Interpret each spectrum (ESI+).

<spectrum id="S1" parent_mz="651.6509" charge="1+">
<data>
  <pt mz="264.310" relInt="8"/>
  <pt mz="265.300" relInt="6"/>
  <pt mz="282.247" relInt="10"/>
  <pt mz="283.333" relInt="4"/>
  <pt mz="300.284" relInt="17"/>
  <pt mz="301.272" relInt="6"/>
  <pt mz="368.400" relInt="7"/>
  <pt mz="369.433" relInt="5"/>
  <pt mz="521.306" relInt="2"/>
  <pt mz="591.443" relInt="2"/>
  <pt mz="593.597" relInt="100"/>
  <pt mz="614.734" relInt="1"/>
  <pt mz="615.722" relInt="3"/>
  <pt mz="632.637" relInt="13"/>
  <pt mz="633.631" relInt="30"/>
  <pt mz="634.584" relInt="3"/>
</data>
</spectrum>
Likely inorganic or metal-containing ion. A better scan would help confirm this. (p = 0.78). Retention time: 23.9 min.

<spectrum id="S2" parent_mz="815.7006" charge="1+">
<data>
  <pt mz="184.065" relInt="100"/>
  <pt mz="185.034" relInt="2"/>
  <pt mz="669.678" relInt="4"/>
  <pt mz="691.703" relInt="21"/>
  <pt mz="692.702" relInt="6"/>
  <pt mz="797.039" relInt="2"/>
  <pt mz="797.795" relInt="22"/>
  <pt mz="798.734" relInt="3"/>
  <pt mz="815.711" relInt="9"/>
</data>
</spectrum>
Tentatively the lipid SM 42:1;O2 (C47H95N2O6P, [M+H]+). (p = 0.59). Retention time: 24.0 min.

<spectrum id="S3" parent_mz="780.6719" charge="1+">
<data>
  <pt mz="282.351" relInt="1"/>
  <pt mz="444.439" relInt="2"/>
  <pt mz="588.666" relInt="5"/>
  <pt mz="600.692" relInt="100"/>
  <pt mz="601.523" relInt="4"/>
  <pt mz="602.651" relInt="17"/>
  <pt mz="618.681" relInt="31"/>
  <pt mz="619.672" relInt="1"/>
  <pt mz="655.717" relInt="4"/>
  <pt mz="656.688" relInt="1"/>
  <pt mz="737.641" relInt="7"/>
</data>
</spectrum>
Composition C47H90NO7+; not identified further. A better scan would help confirm this. Much of the strong signal is not assigned to this ion. Retention time: 24.0 min.

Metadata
Source: Homo sapiens
MS platform: LTQ Velos ETD
Method: LC-MS/MS lipidomics positive mode
Clinical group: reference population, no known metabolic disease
Material: blood plasma
Dataset: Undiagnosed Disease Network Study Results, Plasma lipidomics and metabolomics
